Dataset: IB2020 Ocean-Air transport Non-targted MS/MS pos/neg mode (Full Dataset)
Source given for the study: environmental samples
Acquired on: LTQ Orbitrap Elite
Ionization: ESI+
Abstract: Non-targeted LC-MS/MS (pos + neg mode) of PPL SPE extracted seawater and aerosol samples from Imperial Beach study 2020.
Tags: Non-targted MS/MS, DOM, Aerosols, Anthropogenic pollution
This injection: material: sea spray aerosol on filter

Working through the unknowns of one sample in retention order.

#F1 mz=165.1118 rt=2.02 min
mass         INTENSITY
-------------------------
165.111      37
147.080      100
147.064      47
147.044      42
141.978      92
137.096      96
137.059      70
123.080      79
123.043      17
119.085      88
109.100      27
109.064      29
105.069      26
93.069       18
The ion is C7H17O4+. This scan alone may not settle the call.

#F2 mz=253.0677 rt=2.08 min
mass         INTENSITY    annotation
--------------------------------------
253.068      100          C10H14NaO6+ precursor
235.169      3
235.132      3
235.094      2
235.056      3            C10H12NaO5+ (H2O lost)
207.137      2
151.074      2            C9H11O2+
133.086      6            C6H13O3+
131.069      3            C6H11O3+
121.085      3
103.039      10           C4H7O3+
95.084       2            C7H11+
89.059       6            C4H9O2+
87.044       3            C4H7O2+
Best ion formula, uncertain: C10H14NaO6+. (p = 0.83)

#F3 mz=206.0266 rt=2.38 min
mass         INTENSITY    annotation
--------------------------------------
206.027      100          C10H8NO2S+ precursor
203.896      2
200.006      2
188.106      7
178.084      3
174.090      3
164.999      2
153.000      67           C7H5O2S+ (C3H3N lost)
151.992      66           C7H4O2S+•
149.991      2
146.095      3
144.992      2
131.163      2
121.066      2
Best ion formula, uncertain: C10H8NO2S+. This ion alone may not settle the call. (p = 0.72)

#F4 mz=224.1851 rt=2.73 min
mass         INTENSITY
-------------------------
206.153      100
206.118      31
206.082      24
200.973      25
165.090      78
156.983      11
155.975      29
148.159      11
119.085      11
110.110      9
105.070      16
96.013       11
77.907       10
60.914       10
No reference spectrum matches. No confident formula.

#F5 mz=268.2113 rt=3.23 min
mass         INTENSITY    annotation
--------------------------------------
250.184      17
250.135      18
250.110      23
223.153      100          C10H23O5+ (C2H7N lost)
210.081      27
180.107      15
179.127      12           C8H19O4+ (C4H11NO lost)
177.111      15
133.086      34           C6H13O3+
131.070      13           C6H11O3+
117.090      46           C6H13O2+
89.059       38           C4H9O2+
87.044       14           C4H7O2+
73.065       13           C4H9O+
C12H30NO5+; most likely C12H26O5 as [M+NH4]+. No structure assigned. (p = 0.85).
Ranked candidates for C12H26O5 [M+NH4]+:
3,6,9,12,15-Pentaoxaheptadecane, CCOCCOCCOCCOCCOCC, p=0.10
not listed, p=0.90

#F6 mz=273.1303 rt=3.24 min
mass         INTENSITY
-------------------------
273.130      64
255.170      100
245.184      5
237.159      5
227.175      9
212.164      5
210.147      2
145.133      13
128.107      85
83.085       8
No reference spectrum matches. No confident formula. Fragments with one fitting formula: 128.107 C7H14NO+, 83.085 C6H11+.

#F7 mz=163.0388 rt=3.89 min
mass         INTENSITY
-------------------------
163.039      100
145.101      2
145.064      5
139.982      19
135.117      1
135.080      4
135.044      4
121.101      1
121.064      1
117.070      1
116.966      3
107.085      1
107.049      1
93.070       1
Best ion formula, uncertain: C9H7O3+. This scan alone may not settle the call.

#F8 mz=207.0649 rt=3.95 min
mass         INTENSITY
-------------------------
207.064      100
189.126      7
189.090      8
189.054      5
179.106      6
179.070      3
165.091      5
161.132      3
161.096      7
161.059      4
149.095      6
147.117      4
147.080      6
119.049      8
The ion is C11H11O4+.

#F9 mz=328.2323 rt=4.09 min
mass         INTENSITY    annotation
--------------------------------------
311.206      5            C14H31O7+ (NH3 lost)
147.101      46           C7H15O3+
133.085      5            C6H13O3+
103.075      100          C5H11O2+
89.059       5            C4H9O2+
59.050       15           C3H7O+
59.047       4
Tentatively COCCOCCOCCOCCOCCOCCOC or a related isomer (C14H30O7, [M+NH4]+). (p = 0.51).
Ranked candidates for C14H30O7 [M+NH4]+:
COCCOCCOCCOCCOCCOCCOC, p=0.32
COCCOCCOCCOCCCOCCOCCO, p=0.06
OCCOCCOCCCOCCCOCCOCCO, p=0.05
not listed, p=0.57

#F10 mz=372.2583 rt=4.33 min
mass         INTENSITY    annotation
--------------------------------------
355.241      2
147.101      50           C7H15O3+ (*CCOCCOCCOC)
133.085      6            C6H13O3+ (*COCCOCCOC)
103.075      100          C5H11O2+ (*CCOCCOC)
89.059       4
59.049       20           C3H7O+
Likely COCCOCCOCCOCCOCCOCCOCCOC (C16H34O8, [M+NH4]+). Class: Organooxygen compounds. (p = 0.79).
Ranked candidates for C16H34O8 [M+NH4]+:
COCCOCCOCCOCCOCCOCCOCCOC, p=0.79
not listed, p=0.21

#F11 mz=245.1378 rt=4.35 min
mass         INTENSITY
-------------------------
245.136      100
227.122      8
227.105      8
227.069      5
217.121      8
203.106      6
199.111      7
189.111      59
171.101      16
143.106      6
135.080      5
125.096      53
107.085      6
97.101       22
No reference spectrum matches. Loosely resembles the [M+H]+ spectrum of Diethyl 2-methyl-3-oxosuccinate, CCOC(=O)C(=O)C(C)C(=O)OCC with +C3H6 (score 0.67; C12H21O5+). Tentative formulas, best first: C12H21O5+, score 0.39. Fragments with one fitting formula: 171.101 C9H15O3+, 143.106 C8H15O2+, 125.096 C8H13O+, 107.085 C8H11+, 97.101 C7H13+.

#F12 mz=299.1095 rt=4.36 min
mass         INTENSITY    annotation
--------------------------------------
299.110      100          C12H20NaO7+ precursor
281.137      1
267.120      1
263.127      1
213.073      35           C8H14NaO5+ (C4H6O2 lost)
195.062      20           C8H12NaO4+
127.036      2            C4H8NaO3+
99.044       1
Likely 3R-[3R-(3R-Hydroxybutyryloxy)-butyryloxy)buteric acid, CC(O)CC(=O)OC(C)CC(=O)OC(C)CC(=O)O (C12H20O7, [M+Na]+). (p = 0.71).
Ranked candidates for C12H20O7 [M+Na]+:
3R-[3R-(3R-Hydroxybutyryloxy)-butyryloxy)buteric acid, CC(O)CC(=O)OC(C)CC(=O)OC(C)CC(=O)O, p=0.71
not listed, p=0.29

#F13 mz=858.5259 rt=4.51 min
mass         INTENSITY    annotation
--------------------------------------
177.112      21           C8H17O4+
175.096      4
151.096      2
145.085      6            C7H13O3+
133.085      100          C6H13O3+
131.070      6            C6H11O3+
127.075      2
107.070      3
101.059      8            C5H9O2+
89.059       78           C4H9O2+
87.044       16           C4H7O2+
Best ion formula, uncertain: C37H80NO20+. (p = 0.69)

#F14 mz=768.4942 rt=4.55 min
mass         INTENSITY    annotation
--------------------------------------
711.632      3
675.531      3
492.141      3
398.986      3
393.764      3
347.333      3
177.112      22           C8H17O4+
175.096      8            C8H15O4+
133.086      83           C6H13O3+
131.071      5            C6H11O3+
117.091      3
107.070      6            C4H11O3+
89.059       100          C4H9O2+
87.044       15           C4H7O2+
C34H74NO17+; most likely C34H70O17 as [M+NH4]+. No structure assigned. Class: Organooxygen compounds. (p = 0.89).
Ranked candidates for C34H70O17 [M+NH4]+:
CCC(CO)(COCCOCCOCCOCCOCCOCCOCCO)COCCOCCOCCOCCOCCOCCOCCO (in silico), p=0.07
CCC(COCCOCCOCCOCCO)(COCCOCCOCCOCCOCCO)COCCOCCOCCOCCOCCO (in silico), p=0.04
not listed, p=0.89

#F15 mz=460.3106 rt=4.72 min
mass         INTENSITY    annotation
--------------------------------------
147.101      35           C7H15O3+ (*CCOCCOCCOC)
133.085      7            C6H13O3+ (*COCCOCCOC)
103.075      100          C5H11O2+ (*CCOCCOC)
89.059       7            C4H9O2+ (*COCCOC)
87.044       2
59.049       23           C3H7O+
59.046       3
Likely COCCOCCOCCOCCOCCOCCOCCOCCOCCOC (C20H42O10, [M+NH4]+). Class: Organooxygen compounds. (p = 0.72).
Ranked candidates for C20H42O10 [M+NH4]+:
COCCOCCOCCOCCOCCOCCOCCOCCOCCOC, p=0.72
not listed, p=0.28

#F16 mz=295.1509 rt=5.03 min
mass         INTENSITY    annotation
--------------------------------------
295.150      100          C14H24NaO5+ precursor
277.141      6            C14H22NaO4+ (H2O lost)
263.090      2
249.129      2
237.109      14           C11H18NaO4+ (C3H6O lost)
235.130      2            C12H20NaO3+ (C2H4O2 lost)
231.137      2
223.094      2            C10H16NaO4+ (C4H8O lost)
195.099      3            C9H16NaO3+
181.083      33           C8H14NaO3+
165.053      2
138.064      2
137.057      8            C6H10NaO2+
123.041      30           C5H8NaO2+
Best ion formula, uncertain: C14H24NaO5+. This scan alone may not settle the call. (p = 0.73)

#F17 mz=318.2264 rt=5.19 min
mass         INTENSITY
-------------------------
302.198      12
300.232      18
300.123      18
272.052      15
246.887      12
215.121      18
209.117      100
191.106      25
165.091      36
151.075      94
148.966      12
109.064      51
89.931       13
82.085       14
Best ion formula, uncertain: C16H32NO5+. This ion alone may not settle the call.

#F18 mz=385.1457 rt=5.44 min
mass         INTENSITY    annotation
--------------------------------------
385.144      100          C16H26NaO9+ precursor
380.458      1
299.109      51           C12H20NaO7+ (C4H6O2 lost)
281.098      47           C12H18NaO6+
255.118      4
253.140      2            C12H22NaO4+
239.051      2            C9H12NaO6+
238.050      2
213.072      41           C8H14NaO5+
207.081      12
206.078      14
195.062      24           C8H12NaO4+
127.036      1
92.051       1
Likely CC(O)CC(=O)OC(C)CC(=O)OC(C)CC(=O)OC(C)CC(=O)O (C16H26O9, [M+Na]+). Class: Carboxylic acids and derivatives. (p = 0.77).
Ranked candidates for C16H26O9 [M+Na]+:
CC(O)CC(=O)OC(C)CC(=O)OC(C)CC(=O)OC(C)CC(=O)O, p=0.77
not listed, p=0.23

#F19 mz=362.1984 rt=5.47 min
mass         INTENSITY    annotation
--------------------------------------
362.200      28           C17H32NO5S+ precursor
344.188      9            C17H30NO4S+ (H2O lost)
298.200      100          C16H28NO4+ (CH4OS lost)
280.190      10           C16H26NO3+ (CH6O2S lost)
278.103      7
202.106      11           C9H16NO4+
192.068      10           C7H14NO3S+
184.096      22           C9H14NO3+
181.121      6            C11H17O2+
152.057      7
150.021      4            C4H8NO3S+
118.049      5            C4H8NO3+
110.059      6            C6H8NO+
100.039      17           C4H6NO2+
Best ion formula, uncertain: C17H32NO5S+. (p = 0.81)

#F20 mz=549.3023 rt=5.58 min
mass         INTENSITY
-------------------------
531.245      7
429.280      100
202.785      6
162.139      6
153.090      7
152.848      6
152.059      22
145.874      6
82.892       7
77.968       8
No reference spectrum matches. Tentative formulas, best first: C28H46NaO9+, score 0.32.

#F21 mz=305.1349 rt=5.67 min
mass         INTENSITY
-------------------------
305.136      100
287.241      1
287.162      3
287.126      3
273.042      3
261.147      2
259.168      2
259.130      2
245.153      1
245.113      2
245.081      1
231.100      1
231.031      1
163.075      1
Best ion formula, uncertain: C15H22NaO5+.

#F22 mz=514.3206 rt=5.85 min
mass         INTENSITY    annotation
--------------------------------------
479.284      3
416.190      8
347.206      7
303.180      16
259.153      20           C13H23O5+
241.144      3
215.127      100          C11H19O4+
177.111      3
133.086      9            C6H13O3+
120.965      13
89.060       7            C4H9O2+
C23H48NO11+; most likely C23H44O11 as [M+NH4]+. No structure assigned. (p = 0.87).
Ranked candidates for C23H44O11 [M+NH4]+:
O=C(O)CCCCCCCC(=O)OCCOCCOCCOCCOCCOCCOCCO (in silico), p=0.15
O=C(CCCCCCCC(=O)OCCOCCOCCOCCO)OCCOCCOCCO (in silico), p=0.07
not listed, p=0.78

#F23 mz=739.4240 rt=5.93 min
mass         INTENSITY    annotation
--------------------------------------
415.319      55           C27H43O3+
397.308      100          C27H41O2+
379.297      30           C27H39O+
299.235      20           C21H31O+
253.193      31           C19H25+
215.178      99           C16H23+
181.121      40           C11H17O2+
167.106      44           C10H15O2+
145.049      43           C6H9O4+
139.111      17           C9H15O+
127.038      41           C6H7O3+
125.095      18           C8H13O+
97.028       18           C5H5O2+
85.028       49           C4H5O2+
Tentatively Melongoside F, CC1CCC2(OC1)OC1CC3C4CC=C5CC(OC6OC(CO)C(O)C(O)C6OC6OC(CO)C(O)C(O)C6O)CCC5(C)C4CCC3(C)C1C2C or a related isomer (C39H62O13, [M+H]+). (p = 0.50)

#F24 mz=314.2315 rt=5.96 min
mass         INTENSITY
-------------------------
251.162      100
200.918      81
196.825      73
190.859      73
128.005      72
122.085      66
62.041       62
Best ion formula, uncertain: C17H32NO4+.

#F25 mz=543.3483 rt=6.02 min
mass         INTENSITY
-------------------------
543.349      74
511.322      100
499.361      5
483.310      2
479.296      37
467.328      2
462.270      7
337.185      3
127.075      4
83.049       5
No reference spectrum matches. No confident formula. Mass differences fit CH4O to 511.322. Fragments with one fitting formula: 83.049 C5H7O+.

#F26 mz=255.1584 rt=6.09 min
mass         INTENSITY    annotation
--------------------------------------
237.149      46
237.128      34
227.105      34
219.137      100          C14H19O2+ (2 H2O lost)
201.127      35           C14H17O+ (3 H2O lost)
183.116      44           C14H15+ (H8O4 lost)
179.107      31           C11H15O2+ (C3H8O2 lost)
159.116      37           C12H15+ (C2H8O4 lost)
157.100      33           C12H13+ (C2H10O4 lost)
135.116      61           C10H15+
121.101      86           C9H13+
111.044      54           C6H7O2+
100.075      35
81.070       35           C6H9+
C14H23O4+; most likely C14H22O4 as [M+H]+. No structure assigned. (p = 0.84)

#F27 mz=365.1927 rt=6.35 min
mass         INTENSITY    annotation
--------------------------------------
365.192      100          C18H30NaO6+ precursor
347.181      6            C18H28NaO5+ (H2O lost)
333.166      2            C17H26NaO5+ (CH4O lost)
307.152      3
305.135      2            C15H22NaO5+ (C3H8O lost)
303.191      2            C17H28NaO3+ (CH2O3 lost)
277.175      2
265.142      2            C15H21O4+
251.124      6            C12H20NaO4+
207.098      3            C10H16NaO3+
193.083      8            C9H14NaO3+
181.083      2            C8H14NaO3+
125.096      5            C8H13O+
123.041      2            C5H8NaO2+
Best ion formula, uncertain: C18H30NaO6+. (p = 0.65)

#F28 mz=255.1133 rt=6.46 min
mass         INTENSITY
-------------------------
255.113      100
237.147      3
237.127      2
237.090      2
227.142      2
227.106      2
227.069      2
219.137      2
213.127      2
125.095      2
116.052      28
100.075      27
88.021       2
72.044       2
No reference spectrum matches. No confident formula. Fragments with one fitting formula: 125.095 C8H13O+, 100.075 C5H10NO+, 72.044 C3H6NO+.

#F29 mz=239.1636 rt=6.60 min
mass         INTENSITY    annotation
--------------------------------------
239.164      100          C14H23O3+ precursor
221.153      62           C14H21O2+ (H2O lost)
221.115      16
211.112      10
203.143      10           C14H19O+ (2 H2O lost)
203.107      8
197.133      9
193.122      9            C12H17O2+ (C2H6O lost)
181.085      11           C10H13O3+ (C4H10 lost)
179.106      18           C11H15O2+ (C3H8O lost)
123.080      9            C8H11O+
109.064      17           C7H9O+
95.086       9            C7H11+
89.060       9
C14H23O3+; most likely C14H22O3 as [M+H]+. No structure assigned. (p = 0.77)
